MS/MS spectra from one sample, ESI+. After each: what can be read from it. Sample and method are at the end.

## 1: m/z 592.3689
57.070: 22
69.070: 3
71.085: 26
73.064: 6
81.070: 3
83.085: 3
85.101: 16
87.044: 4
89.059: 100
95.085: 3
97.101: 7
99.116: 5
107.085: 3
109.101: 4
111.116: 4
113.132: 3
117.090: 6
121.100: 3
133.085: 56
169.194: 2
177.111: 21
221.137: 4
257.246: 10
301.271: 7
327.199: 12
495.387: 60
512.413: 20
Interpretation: Tentatively CCCCCCCCCCCCOCCOCCOCCOCCOCCOCCOCCOS(=O)(=O)O or a related isomer (C26H54O11S, [M+NH4]+). Elutes at 601 s.
Possible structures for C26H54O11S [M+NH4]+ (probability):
CCCCCCCCCCCCOCCOCCOCCOCCOCCOCCOCCOS(=O)(=O)O: 56%
not listed: 44%
Peak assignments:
495.387 = C26H55O8+ loss of H3NO3S
327.199 = C14H31O8+
257.246 = C16H33O2+
177.111 = C8H17O4+
133.085 = C6H13O3+
117.090 = C6H13O2+
109.101 = C8H13+
99.116 = C7H15+
97.101 = C7H13+
89.059 = C4H9O2+
85.101 = C6H13+
73.064 = C4H9O+
71.085 = C5H11+
57.070 = C4H9+

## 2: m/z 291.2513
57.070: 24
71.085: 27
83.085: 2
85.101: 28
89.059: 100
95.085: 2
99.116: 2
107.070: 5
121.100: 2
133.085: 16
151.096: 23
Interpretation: Tentatively 2-[2-(2-decoxyethoxy)ethoxy]ethanol, CCCCCCCCCCOCCOCCOCCO or a related isomer (C16H34O4, [M+H]+). Elutes at 599 s.
Possible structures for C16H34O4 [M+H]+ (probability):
2-[2-(2-decoxyethoxy)ethoxy]ethanol, CCCCCCCCCCOCCOCCOCCO: 54%
2-[2-(2-decan-2-yloxyethoxy)ethoxy]ethanol, CCCCCCCCC(C)OCCOCCOCCO: 4%
not listed: 42%
Peak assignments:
151.096 = C6H15O4+
107.070 = C4H11O3+
85.101 = C6H13+
71.085 = C5H11+
57.070 = C4H9+

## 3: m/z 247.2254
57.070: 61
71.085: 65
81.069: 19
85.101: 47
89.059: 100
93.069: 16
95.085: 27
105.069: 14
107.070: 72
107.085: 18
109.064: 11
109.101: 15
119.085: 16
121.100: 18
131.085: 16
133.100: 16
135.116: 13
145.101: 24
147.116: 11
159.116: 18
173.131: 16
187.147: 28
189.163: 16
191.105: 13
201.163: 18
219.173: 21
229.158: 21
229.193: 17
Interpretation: Best ion formula, uncertain: C14H31O3+. Elutes at 600 s.
Possible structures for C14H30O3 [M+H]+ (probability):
2-(2-decoxyethoxy)ethanol, CCCCCCCCCCOCCOCCO: 38%
not listed: 62%
Peak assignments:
135.116 = C10H15+
109.101 = C8H13+
107.085 = C8H11+
107.070 = C4H11O3+
95.085 = C7H11+
93.069 = C7H9+
85.101 = C6H13+
81.069 = C6H9+
71.085 = C5H11+
57.070 = C4H9+

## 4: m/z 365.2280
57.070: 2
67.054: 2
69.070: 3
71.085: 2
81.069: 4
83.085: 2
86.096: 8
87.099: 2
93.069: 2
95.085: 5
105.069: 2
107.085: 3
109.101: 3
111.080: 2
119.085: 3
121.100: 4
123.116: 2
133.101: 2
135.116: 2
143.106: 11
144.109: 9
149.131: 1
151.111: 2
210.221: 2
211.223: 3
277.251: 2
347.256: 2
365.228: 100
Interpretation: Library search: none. Formula: undetermined. Small ions: 151.111 C10H15O+, 149.131 C11H17+, 143.106 C8H15O2+, 135.116 C10H15+, 133.101 C10H13+, 123.116 C9H15+, 119.085 C9H11+, 111.080 C7H11O+, 109.101 C8H13+, 107.085 C8H11+, 105.069 C8H9+, 95.085 C7H11+, 93.069 C7H9+, 86.096 C5H12N+, 83.085 C6H11+, 81.069 C6H9+, 71.085 C5H11+, 69.070 C5H9+, 67.054 C5H7+, 57.070 C4H9+. Often a marker: 86.096 (leucine or isoleucine immonium); isomers are possible. Elutes at 602 s.

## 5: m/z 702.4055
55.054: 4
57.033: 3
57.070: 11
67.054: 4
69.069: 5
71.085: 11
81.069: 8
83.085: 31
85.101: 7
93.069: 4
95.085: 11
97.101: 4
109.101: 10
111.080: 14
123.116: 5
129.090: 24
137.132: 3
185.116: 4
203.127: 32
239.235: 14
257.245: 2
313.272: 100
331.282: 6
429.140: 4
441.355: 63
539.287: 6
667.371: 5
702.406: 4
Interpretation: Tentatively the lipid SQDG 23:0;O (C32H60O13S, [M+NH4]+). Elutes at 600 s.
Peak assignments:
702.406 = precursor
539.287 = C25H47O10S+
441.355 = C26H49O5+
429.140 = C16H29O11S+
331.282 = C19H39O4+
313.272 = C19H37O3+
239.235 = C16H31O+
203.127 = C10H19O4+
129.090 = C7H13O2+
123.116 = C9H15+
111.080 = C7H11O+
109.101 = C8H13+
97.101 = C7H13+
95.085 = C7H11+
93.069 = C7H9+
85.101 = C6H13+
83.085 = C6H11+
81.069 = C6H9+
71.085 = C5H11+
69.069 = C5H9+
57.070 = C4H9+
55.054 = C4H7+

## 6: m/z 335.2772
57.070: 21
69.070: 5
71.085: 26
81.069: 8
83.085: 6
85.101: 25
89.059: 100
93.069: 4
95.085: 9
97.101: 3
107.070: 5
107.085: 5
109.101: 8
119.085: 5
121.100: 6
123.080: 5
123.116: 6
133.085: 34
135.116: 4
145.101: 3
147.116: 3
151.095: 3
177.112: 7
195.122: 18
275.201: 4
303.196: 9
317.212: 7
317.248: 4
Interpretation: Tentatively 2-[2-[2-(2-decoxyethoxy)ethoxy]ethoxy]ethanol, CCCCCCCCCCOCCOCCOCCOCCO or a related isomer (C18H38O5, [M+H]+). Elutes at 600 s.
Possible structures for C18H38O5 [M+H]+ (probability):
2-[2-[2-(2-decoxyethoxy)ethoxy]ethoxy]ethanol, CCCCCCCCCCOCCOCCOCCOCCO: 66%
not listed: 34%
Peak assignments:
195.122 = C8H19O5+
135.116 = C10H15+
123.116 = C9H15+
123.080 = C8H11O+
119.085 = C9H11+
109.101 = C8H13+
107.085 = C8H11+
107.070 = C4H11O3+
95.085 = C7H11+
93.069 = C7H9+
85.101 = C6H13+
83.085 = C6H11+
81.069 = C6H9+
71.085 = C5H11+
69.070 = C5H9+
57.070 = C4H9+

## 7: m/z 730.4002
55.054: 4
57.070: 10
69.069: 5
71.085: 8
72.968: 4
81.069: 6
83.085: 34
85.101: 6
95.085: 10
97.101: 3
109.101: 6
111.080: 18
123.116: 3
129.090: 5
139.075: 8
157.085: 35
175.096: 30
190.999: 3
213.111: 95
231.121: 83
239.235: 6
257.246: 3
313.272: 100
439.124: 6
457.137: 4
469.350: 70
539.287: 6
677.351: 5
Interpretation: Tentatively the lipid SQDG 24:1;O2 (C33H60O14S, [M+NH4]+). Elutes at 599 s.
Peak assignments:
677.351 = C33H57O12S+ loss of 2 H2O + NH3
469.350 = C27H49O6+
313.272 = C19H37O3+
239.235 = C16H31O+
231.121 = C11H19O5+
213.111 = C11H17O4+
175.096 = C8H15O4+
157.085 = C8H13O3+
139.075 = C8H11O2+
129.090 = C7H13O2+
111.080 = C7H11O+
109.101 = C8H13+
95.085 = C7H11+
85.101 = C6H13+
83.085 = C6H11+
81.069 = C6H9+
71.085 = C5H11+
69.069 = C5H9+
57.070 = C4H9+
55.054 = C4H7+

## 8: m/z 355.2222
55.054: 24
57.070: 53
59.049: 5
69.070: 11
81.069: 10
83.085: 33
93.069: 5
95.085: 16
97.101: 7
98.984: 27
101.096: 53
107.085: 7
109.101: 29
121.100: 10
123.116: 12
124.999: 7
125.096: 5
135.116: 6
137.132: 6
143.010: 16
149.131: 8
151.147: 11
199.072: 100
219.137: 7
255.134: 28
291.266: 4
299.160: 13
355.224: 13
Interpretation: Likely formula C16H35O6P ([M+H]+, ion C16H36O6P+). Elutes at 598 s.
Possible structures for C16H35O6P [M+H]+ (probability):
CCCCOCCOP(=O)(OCCCC)OCCOCCCC (in silico): 21%
not listed: 79%
Peak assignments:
355.224 = precursor
299.160 = C12H28O6P+ loss of C4H8
255.134 = C10H24O5P+
219.137 = C14H19O2+
199.072 = C6H16O5P+
151.147 = C11H19+
149.131 = C11H17+
143.010 = C2H8O5P+
137.132 = C10H17+
135.116 = C10H15+
125.096 = C8H13O+
124.999 = C2H6O4P+
123.116 = C9H15+
109.101 = C8H13+
107.085 = C8H11+
101.096 = C6H13O+
98.984 = H4O4P+
97.101 = C7H13+
95.085 = C7H11+
93.069 = C7H9+
83.085 = C6H11+
81.069 = C6H9+
69.070 = C5H9+
59.049 = C3H7O+
57.070 = C4H9+
55.054 = C4H7+

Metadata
Source given for the study: environmental samples
Preparation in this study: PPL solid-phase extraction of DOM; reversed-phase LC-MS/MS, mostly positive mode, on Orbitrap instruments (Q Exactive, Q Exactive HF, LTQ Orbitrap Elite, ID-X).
Run details: method: laboratory 30; extract: PPL solid-phase extraction; material: algae extract 45% in marine DOM
Study: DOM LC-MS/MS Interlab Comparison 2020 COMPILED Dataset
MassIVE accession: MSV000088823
